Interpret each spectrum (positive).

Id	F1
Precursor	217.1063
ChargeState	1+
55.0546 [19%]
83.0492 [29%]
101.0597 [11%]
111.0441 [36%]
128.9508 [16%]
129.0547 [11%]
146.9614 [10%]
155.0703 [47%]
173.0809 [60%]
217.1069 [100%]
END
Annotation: Tentatively Lactone G (AA-DEG), O=C1CCCCC(=O)OCCOCCO1 (C10H16O5, [M+H]+). Confidence 0.60. RT 0.5 min.
Fragment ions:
  55.0546 C4H7+
  83.0492 C5H7O+
  101.0597 C5H9O2+
  111.0441 C6H7O2+
  129.0547 C6H9O3+ (loss of C4H8O2)
  155.0703 C8H11O3+ (loss of C2H6O2)
  173.0809 C8H13O4+ (loss of C2H4O)
  217.1069 C10H17O5+ (precursor)
Structure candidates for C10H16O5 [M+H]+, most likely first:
  Lactone G (AA-DEG), O=C1CCCCC(=O)OCCOCCO1 (60%)
  not listed (40%)

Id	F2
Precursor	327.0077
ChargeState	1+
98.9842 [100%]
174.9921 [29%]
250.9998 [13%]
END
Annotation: Ion formula probably C9H19Cl3O4P+. Confidence 0.80. RT 0.7 min.
Structure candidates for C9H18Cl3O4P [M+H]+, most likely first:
  Tris(2-chloropropyl) phosphate, CC(Cl)COP(=O)(OCC(C)Cl)OCC(C)Cl (21%)
  Tris(1-chloro-2-propyl)phosphate, CC(CCl)OP(=O)(OC(C)CCl)OC(C)CCl (17%)
  bis(1-chloropropan-2-yl) 2-chloropropyl phosphate, CC(Cl)COP(=O)(OC(C)CCl)OC(C)CCl (6%)
  1-chloropropan-2-yl bis(2-chloropropyl) phosphate, CC(Cl)COP(=O)(OCC(C)Cl)OC(C)CCl (4%)
  Tris(3-chloropropyl) phosphate, O=P(OCCCCl)(OCCCCl)OCCCCl (4%)
  not listed (48%)

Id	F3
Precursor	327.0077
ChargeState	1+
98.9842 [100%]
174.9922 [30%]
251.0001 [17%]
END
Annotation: Ion formula probably C9H19Cl3O4P+. Confidence 0.80. RT 5.0 min.
Structure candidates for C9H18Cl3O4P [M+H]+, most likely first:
  Tris(2-chloropropyl) phosphate, CC(Cl)COP(=O)(OCC(C)Cl)OCC(C)Cl (21%)
  Tris(1-chloro-2-propyl)phosphate, CC(CCl)OP(=O)(OC(C)CCl)OC(C)CCl (17%)
  bis(1-chloropropan-2-yl) 2-chloropropyl phosphate, CC(Cl)COP(=O)(OC(C)CCl)OC(C)CCl (6%)
  1-chloropropan-2-yl bis(2-chloropropyl) phosphate, CC(Cl)COP(=O)(OCC(C)Cl)OC(C)CCl (4%)
  Tris(3-chloropropyl) phosphate, O=P(OCCCCl)(OCCCCl)OCCCCl (4%)
  not listed (48%)

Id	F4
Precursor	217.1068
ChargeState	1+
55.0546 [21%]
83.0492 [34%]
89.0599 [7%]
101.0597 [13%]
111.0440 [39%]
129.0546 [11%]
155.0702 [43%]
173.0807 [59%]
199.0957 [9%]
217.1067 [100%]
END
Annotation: Tentatively Lactone G (AA-DEG), O=C1CCCCC(=O)OCCOCCO1 (C10H16O5, [M+H]+). Confidence 0.60. RT 5.1 min.
Fragment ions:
  55.0546 C4H7+
  83.0492 C5H7O+
  89.0599 C4H9O2+
  101.0597 C5H9O2+
  111.0440 C6H7O2+
  129.0546 C6H9O3+ (loss of C4H8O2)
  155.0702 C8H11O3+ (loss of C2H6O2)
  173.0807 C8H13O4+ (loss of C2H4O)
  199.0957 C10H15O4+ (loss of H2O)
  217.1067 C10H17O5+ (precursor)
Structure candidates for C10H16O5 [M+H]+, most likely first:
  Lactone G (AA-DEG), O=C1CCCCC(=O)OCCOCCO1 (60%)
  not listed (40%)

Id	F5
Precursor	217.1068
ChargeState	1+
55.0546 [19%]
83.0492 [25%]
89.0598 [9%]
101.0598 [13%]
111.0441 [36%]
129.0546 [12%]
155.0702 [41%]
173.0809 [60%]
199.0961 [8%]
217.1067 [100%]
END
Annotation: Tentatively Lactone G (AA-DEG), O=C1CCCCC(=O)OCCOCCO1 (C10H16O5, [M+H]+). Confidence 0.60. RT 6.0 min.
Fragment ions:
  55.0546 C4H7+
  83.0492 C5H7O+
  89.0598 C4H9O2+
  101.0598 C5H9O2+
  111.0441 C6H7O2+
  129.0546 C6H9O3+ (loss of C4H8O2)
  155.0702 C8H11O3+ (loss of C2H6O2)
  173.0809 C8H13O4+ (loss of C2H4O)
  199.0961 C10H15O4+ (loss of H2O)
  217.1067 C10H17O5+ (precursor)
Structure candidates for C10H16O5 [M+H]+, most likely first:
  Lactone G (AA-DEG), O=C1CCCCC(=O)OCCOCCO1 (60%)
  not listed (40%)

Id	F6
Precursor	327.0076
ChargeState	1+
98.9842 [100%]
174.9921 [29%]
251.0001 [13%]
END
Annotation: Ion formula probably C9H19Cl3O4P+. Confidence 0.80. RT 7.2 min.
Structure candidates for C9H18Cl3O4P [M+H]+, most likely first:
  Tris(2-chloropropyl) phosphate, CC(Cl)COP(=O)(OCC(C)Cl)OCC(C)Cl (21%)
  Tris(1-chloro-2-propyl)phosphate, CC(CCl)OP(=O)(OC(C)CCl)OC(C)CCl (17%)
  bis(1-chloropropan-2-yl) 2-chloropropyl phosphate, CC(Cl)COP(=O)(OC(C)CCl)OC(C)CCl (6%)
  1-chloropropan-2-yl bis(2-chloropropyl) phosphate, CC(Cl)COP(=O)(OCC(C)Cl)OC(C)CCl (4%)
  Tris(3-chloropropyl) phosphate, O=P(OCCCCl)(OCCCCl)OCCCCl (4%)
  not listed (48%)

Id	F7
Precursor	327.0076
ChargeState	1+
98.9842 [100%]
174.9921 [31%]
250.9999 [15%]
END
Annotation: Ion formula probably C9H19Cl3O4P+. Confidence 0.80. RT 7.7 min.
Structure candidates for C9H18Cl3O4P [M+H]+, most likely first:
  Tris(2-chloropropyl) phosphate, CC(Cl)COP(=O)(OCC(C)Cl)OCC(C)Cl (21%)
  Tris(1-chloro-2-propyl)phosphate, CC(CCl)OP(=O)(OC(C)CCl)OC(C)CCl (17%)
  bis(1-chloropropan-2-yl) 2-chloropropyl phosphate, CC(Cl)COP(=O)(OC(C)CCl)OC(C)CCl (6%)
  1-chloropropan-2-yl bis(2-chloropropyl) phosphate, CC(Cl)COP(=O)(OCC(C)Cl)OC(C)CCl (4%)
  Tris(3-chloropropyl) phosphate, O=P(OCCCCl)(OCCCCl)OCCCCl (4%)
  not listed (48%)

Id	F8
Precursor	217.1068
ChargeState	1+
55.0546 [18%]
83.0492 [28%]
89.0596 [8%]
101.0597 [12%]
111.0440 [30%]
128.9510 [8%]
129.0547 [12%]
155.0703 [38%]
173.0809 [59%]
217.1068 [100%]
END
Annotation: Tentatively Lactone G (AA-DEG), O=C1CCCCC(=O)OCCOCCO1 (C10H16O5, [M+H]+). Confidence 0.60. RT 8.0 min.
Fragment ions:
  55.0546 C4H7+
  83.0492 C5H7O+
  89.0596 C4H9O2+
  101.0597 C5H9O2+
  111.0440 C6H7O2+
  129.0547 C6H9O3+ (loss of C4H8O2)
  155.0703 C8H11O3+ (loss of C2H6O2)
  173.0809 C8H13O4+ (loss of C2H4O)
  217.1068 C10H17O5+ (precursor)
Structure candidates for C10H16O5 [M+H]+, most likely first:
  Lactone G (AA-DEG), O=C1CCCCC(=O)OCCOCCO1 (60%)
  not listed (40%)

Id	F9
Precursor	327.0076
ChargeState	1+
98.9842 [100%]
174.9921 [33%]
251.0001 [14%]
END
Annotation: Ion formula probably C9H19Cl3O4P+. Confidence 0.80. RT 8.1 min.
Structure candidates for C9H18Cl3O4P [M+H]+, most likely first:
  Tris(2-chloropropyl) phosphate, CC(Cl)COP(=O)(OCC(C)Cl)OCC(C)Cl (21%)
  Tris(1-chloro-2-propyl)phosphate, CC(CCl)OP(=O)(OC(C)CCl)OC(C)CCl (17%)
  bis(1-chloropropan-2-yl) 2-chloropropyl phosphate, CC(Cl)COP(=O)(OC(C)CCl)OC(C)CCl (6%)
  1-chloropropan-2-yl bis(2-chloropropyl) phosphate, CC(Cl)COP(=O)(OCC(C)Cl)OC(C)CCl (4%)
  Tris(3-chloropropyl) phosphate, O=P(OCCCCl)(OCCCCl)OCCCCl (4%)
  not listed (48%)

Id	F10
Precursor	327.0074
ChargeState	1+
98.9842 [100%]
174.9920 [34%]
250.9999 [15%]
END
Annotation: Ion formula probably C9H19Cl3O4P+. Confidence 0.80. RT 17.1 min.
Structure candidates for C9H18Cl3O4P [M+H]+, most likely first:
  Tris(2-chloropropyl) phosphate, CC(Cl)COP(=O)(OCC(C)Cl)OCC(C)Cl (19%)
  Tris(1-chloro-2-propyl)phosphate, CC(CCl)OP(=O)(OC(C)CCl)OC(C)CCl (17%)
  bis(1-chloropropan-2-yl) 2-chloropropyl phosphate, CC(Cl)COP(=O)(OC(C)CCl)OC(C)CCl (6%)
  1-chloropropan-2-yl bis(2-chloropropyl) phosphate, CC(Cl)COP(=O)(OCC(C)Cl)OC(C)CCl (4%)
  Tris(3-chloropropyl) phosphate, O=P(OCCCCl)(OCCCCl)OCCCCl (4%)
  not listed (50%)

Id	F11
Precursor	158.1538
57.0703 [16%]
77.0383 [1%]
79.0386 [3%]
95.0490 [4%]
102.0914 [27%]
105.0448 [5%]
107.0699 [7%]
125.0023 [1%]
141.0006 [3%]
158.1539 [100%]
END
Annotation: Ion C9H20NO+, likely [M+H]+ of C9H19NO; structure open. This scan alone may not settle the call. Confidence 0.87. RT 17.6 min.
Fragment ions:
  57.0703 C4H9+
  102.0914 C5H12NO+ (loss of C4H8)
  158.1539 C9H20NO+ (precursor)
Structure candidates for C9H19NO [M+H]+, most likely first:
  N,N-dibutylformamide, CCCCN(C=O)CCCC (31%)
  N-tert-butyl-2,2-dimethylpropanamide, CC(C)(C)NC(=O)C(C)(C)C (6%)
  not listed (63%)

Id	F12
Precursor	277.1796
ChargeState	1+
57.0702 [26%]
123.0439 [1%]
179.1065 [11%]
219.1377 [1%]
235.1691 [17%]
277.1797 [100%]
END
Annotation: Tentatively (2,6-ditert-butyl-4-formylphenyl) acetate, CC(=O)Oc1c(C(C)(C)C)cc(C=O)cc1C(C)(C)C or a related isomer (C17H24O3, [M+H]+). Confidence 0.50. RT 17.6 min.
Fragment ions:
  57.0702 C4H9+
  123.0439 C7H7O2+
  179.1065 C11H15O2+ (loss of C6H10O)
  219.1377 C14H19O2+ (loss of C3H6O)
  235.1691 C15H23O2+ (loss of C2H2O)
  277.1797 C17H25O3+ (precursor)
Structure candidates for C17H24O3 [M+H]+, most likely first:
  (2,6-ditert-butyl-4-formylphenyl) acetate, CC(=O)Oc1c(C(C)(C)C)cc(C=O)cc1C(C)(C)C (21%)
  (2,4-ditert-butyl-6-formylphenyl) acetate, CC(=O)Oc1c(C=O)cc(C(C)(C)C)cc1C(C)(C)C (5%)
  (3,6-ditert-butyl-2-formylphenyl) acetate, CC(=O)Oc1c(C(C)(C)C)ccc(C(C)(C)C)c1C=O (3%)
  CC(=O)OC=C1C=C(C(C)(C)C)C(=O)C(C(C)(C)C)=C1 (3%)
  not listed (68%)

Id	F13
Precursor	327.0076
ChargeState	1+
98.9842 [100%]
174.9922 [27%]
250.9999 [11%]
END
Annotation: Ion formula probably C9H19Cl3O4P+. Confidence 0.80. RT 17.7 min.
Structure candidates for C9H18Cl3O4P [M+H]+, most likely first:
  Tris(2-chloropropyl) phosphate, CC(Cl)COP(=O)(OCC(C)Cl)OCC(C)Cl (19%)
  Tris(1-chloro-2-propyl)phosphate, CC(CCl)OP(=O)(OC(C)CCl)OC(C)CCl (17%)
  bis(1-chloropropan-2-yl) 2-chloropropyl phosphate, CC(Cl)COP(=O)(OC(C)CCl)OC(C)CCl (6%)
  1-chloropropan-2-yl bis(2-chloropropyl) phosphate, CC(Cl)COP(=O)(OCC(C)Cl)OC(C)CCl (4%)
  Tris(3-chloropropyl) phosphate, O=P(OCCCCl)(OCCCCl)OCCCCl (4%)
  not listed (50%)

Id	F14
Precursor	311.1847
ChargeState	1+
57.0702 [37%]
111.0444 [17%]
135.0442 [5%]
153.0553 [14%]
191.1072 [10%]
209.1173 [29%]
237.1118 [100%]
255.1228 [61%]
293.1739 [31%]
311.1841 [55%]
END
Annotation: Ion formula probably C17H27O5+. Confidence 0.73. RT 17.7 min.
Fragment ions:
  57.0702 C4H9+
  111.0444 C6H7O2+
  135.0442 C8H7O2+
  153.0553 C8H9O3+
  191.1072 C12H15O2+
  209.1173 C12H17O3+
  237.1118 C13H17O4+ (loss of C4H10O)
  255.1228 C13H19O5+ (loss of C4H8)
  293.1739 C17H25O4+ (loss of H2O)
  311.1841 C17H27O5+ (precursor)

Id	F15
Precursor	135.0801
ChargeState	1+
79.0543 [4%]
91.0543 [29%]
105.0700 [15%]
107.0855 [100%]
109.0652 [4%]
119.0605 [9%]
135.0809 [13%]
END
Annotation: Ion C9H11O+, likely [M+H]+ of C9H10O; structure open. Confidence 0.87. RT 17.9 min.
Fragment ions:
  79.0543 C6H7+ (loss of C3H4O)
  91.0543 C7H7+ (loss of C2H4O)
  105.0700 C8H9+ (loss of CH2O)
  107.0855 C8H11+ (loss of CO)
  135.0809 C9H11O+ (precursor)
Structure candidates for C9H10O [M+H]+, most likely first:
  3,4-Dimethylbenzaldehyde, Cc1ccc(C=O)cc1C (15%)
  2,4-Dimethylbenzaldehyde, Cc1ccc(C=O)c(C)c1 (7%)
  3,5-Dimethylbenzaldehyde, Cc1cc(C)cc(C=O)c1 (4%)
  not listed (74%)

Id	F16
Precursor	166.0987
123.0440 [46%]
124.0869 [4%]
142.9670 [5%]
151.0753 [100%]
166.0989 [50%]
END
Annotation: Ion formula probably C8H12N3O+. This spectrum alone may not be enough to confirm it. Confidence 0.61. RT 18.1 min.
Fragment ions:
  124.0869 C6H10N3+ (loss of C2H2O)
  166.0989 C8H12N3O+ (precursor)

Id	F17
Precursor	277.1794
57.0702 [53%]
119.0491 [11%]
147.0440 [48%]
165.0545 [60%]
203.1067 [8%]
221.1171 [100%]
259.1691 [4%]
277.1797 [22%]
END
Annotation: [M+H]+ of C17H24O3, probably 3,5-Di-tert-butyl-4-hydroxycinnamic acid, (E)-, CC(C)(C)c1cc(C=CC(=O)O)cc(C(C)(C)C)c1O. Class: Cinnamic acids and derivatives. Confidence 0.71. RT 18.2 min.
Fragment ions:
  57.0702 C4H9+
  119.0491 C8H7O+
  147.0440 C9H7O2+ coumaroyl acylium
  165.0545 C9H9O3+
  203.1067 C13H15O2+ (loss of C4H10O)
  221.1171 C13H17O3+ (loss of C4H8)
  259.1691 C17H23O2+ (loss of H2O)
  277.1797 C17H25O3+ (precursor)
Structure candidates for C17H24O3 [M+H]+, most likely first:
  3,5-Di-tert-butyl-4-hydroxycinnamic acid, (E)-, CC(C)(C)c1cc(C=CC(=O)O)cc(C(C)(C)C)c1O (71%)
  6,8-ditert-butyl-2-hydroxy-2,3-dihydrochromen-4-one, CC(C)(C)c1cc2c(c(C(C)(C)C)c1)OC(O)CC2=O (4%)
  not listed (25%)

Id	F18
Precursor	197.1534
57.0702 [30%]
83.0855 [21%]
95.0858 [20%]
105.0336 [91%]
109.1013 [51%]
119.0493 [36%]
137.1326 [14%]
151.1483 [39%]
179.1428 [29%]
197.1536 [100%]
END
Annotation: Ion C12H21O2+, likely [M+H]+ of C12H20O2; structure open. Confidence 0.78. RT 18.4 min.
Fragment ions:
  57.0702 C4H9+
  83.0855 C6H11+
  95.0858 C7H11+
  109.1013 C8H13+ (loss of C4H8O2)
  137.1326 C10H17+ (loss of C2H4O2)
  151.1483 C11H19+ (loss of CH2O2)
  179.1428 C12H19O+ (loss of H2O)
  197.1536 C12H21O2+ (precursor)

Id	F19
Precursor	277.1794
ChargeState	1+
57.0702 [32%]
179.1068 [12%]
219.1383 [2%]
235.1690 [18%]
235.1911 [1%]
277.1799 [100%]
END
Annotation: Tentatively (2,6-ditert-butyl-4-formylphenyl) acetate, CC(=O)Oc1c(C(C)(C)C)cc(C=O)cc1C(C)(C)C or a related isomer (C17H24O3, [M+H]+). Confidence 0.50. RT 18.8 min.
Fragment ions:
  57.0702 C4H9+
  179.1068 C11H15O2+ (loss of C6H10O)
  219.1383 C14H19O2+ (loss of C3H6O)
  235.1690 C15H23O2+ (loss of C2H2O)
  277.1799 C17H25O3+ (precursor)
Structure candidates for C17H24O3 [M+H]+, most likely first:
  (2,6-ditert-butyl-4-formylphenyl) acetate, CC(=O)Oc1c(C(C)(C)C)cc(C=O)cc1C(C)(C)C (21%)
  (2,4-ditert-butyl-6-formylphenyl) acetate, CC(=O)Oc1c(C=O)cc(C(C)(C)C)cc1C(C)(C)C (5%)
  (3,6-ditert-butyl-2-formylphenyl) acetate, CC(=O)Oc1c(C(C)(C)C)ccc(C(C)(C)C)c1C=O (3%)
  CC(=O)OC=C1C=C(C(C)(C)C)C(=O)C(C(C)(C)C)=C1 (3%)
  not listed (68%)

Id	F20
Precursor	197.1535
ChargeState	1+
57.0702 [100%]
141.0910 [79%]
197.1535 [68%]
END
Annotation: Ion C12H21O2+, likely [M+H]+ of C12H20O2; structure open. Confidence 0.82. RT 18.8 min.
Fragment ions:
  57.0702 C4H9+
  141.0910 C8H13O2+ (loss of C4H8)
  197.1535 C12H21O2+ (precursor)

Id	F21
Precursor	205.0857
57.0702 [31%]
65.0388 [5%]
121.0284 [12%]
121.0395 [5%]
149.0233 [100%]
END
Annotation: [M+H-H2O]+ of C12H14O4, probably Monobutyl phthalate, CCCCOC(=O)c1ccccc1C(=O)O. Confidence 0.73. RT 19.0 min.
Fragment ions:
  57.0702 C4H9+
  65.0388 C5H5+
  121.0284 C7H5O2+ (loss of C5H8O)
  149.0233 C8H5O3+ (loss of C4H8)
Structure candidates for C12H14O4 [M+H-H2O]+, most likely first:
  Monobutyl phthalate, CCCCOC(=O)c1ccccc1C(=O)O (73%)
  not listed (27%)

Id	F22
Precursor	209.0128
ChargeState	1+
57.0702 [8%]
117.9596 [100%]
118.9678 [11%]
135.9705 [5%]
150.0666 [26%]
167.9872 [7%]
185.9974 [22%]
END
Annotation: Reads as inorganic or metal-containing ion. Confidence 0.80. RT 19.0 min.

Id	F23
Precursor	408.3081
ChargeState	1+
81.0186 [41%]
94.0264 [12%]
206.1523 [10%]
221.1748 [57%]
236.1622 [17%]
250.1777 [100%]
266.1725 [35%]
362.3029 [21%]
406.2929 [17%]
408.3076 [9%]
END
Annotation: Neutral losses: CH2O2 to 362.3029. Ranked ion formulas (unconfirmed): C24H42NO4+ (score 0.40, explains 98%). RT 20.6 min.

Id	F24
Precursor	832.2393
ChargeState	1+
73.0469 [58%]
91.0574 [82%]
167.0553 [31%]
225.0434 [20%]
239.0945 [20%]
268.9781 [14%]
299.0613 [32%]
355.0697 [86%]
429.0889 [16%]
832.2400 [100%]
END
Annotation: Reads as siloxane background ion. Confidence 0.95. RT 22.3 min.

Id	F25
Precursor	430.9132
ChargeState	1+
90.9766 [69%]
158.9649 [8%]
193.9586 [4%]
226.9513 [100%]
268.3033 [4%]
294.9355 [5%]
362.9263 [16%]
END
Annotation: Reads as inorganic or metal-containing ion. Confidence 0.80. RT 22.9 min.

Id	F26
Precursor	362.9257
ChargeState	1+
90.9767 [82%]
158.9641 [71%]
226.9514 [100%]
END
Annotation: Reads as inorganic or metal-containing ion. Confidence 0.80. RT 23.0 min.

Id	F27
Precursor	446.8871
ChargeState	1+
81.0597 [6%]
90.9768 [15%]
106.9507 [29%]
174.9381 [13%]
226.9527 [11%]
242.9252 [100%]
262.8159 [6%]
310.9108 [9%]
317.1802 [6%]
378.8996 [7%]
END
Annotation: Reads as inorganic or metal-containing ion. Confidence 0.80. RT 23.0 min.

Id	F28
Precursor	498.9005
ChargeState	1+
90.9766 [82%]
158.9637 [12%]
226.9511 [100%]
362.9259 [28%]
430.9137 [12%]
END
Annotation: Reads as inorganic or metal-containing ion. Confidence 0.80. RT 23.0 min.

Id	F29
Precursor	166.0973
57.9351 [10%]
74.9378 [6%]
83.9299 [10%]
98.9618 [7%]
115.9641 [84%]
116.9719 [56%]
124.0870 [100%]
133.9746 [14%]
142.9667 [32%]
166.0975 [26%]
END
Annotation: Ion formula probably C8H12N3O+. This scan alone may not settle the call. Much of the strong signal is not assigned to this ion. RT 23.2 min.

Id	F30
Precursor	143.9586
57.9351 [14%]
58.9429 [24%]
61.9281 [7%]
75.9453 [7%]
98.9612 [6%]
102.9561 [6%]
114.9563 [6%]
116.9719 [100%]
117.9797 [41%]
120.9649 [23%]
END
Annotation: Reads as inorganic or metal-containing ion. Confidence 0.80. RT 23.2 min.

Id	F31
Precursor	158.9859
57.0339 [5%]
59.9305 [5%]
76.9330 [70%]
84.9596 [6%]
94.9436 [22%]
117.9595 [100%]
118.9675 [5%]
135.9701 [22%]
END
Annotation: Reads as inorganic or metal-containing ion. Confidence 0.80. RT 23.2 min.

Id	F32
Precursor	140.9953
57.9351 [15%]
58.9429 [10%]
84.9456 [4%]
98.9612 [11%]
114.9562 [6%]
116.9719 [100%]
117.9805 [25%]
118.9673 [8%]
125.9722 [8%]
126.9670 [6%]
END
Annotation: Reads as inorganic or metal-containing ion. Confidence 0.80. RT 23.2 min.

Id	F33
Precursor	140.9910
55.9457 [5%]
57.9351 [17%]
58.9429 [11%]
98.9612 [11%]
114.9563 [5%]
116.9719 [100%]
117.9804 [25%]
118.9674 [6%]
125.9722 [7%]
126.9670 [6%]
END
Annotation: Reads as inorganic or metal-containing ion. Confidence 0.80. RT 23.2 min.

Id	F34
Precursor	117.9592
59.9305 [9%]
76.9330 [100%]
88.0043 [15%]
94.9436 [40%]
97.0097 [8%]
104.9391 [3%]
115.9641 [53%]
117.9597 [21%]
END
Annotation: Reads as inorganic or metal-containing ion. Confidence 0.80. RT 23.2 min.

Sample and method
This injection: run type: blank
Study: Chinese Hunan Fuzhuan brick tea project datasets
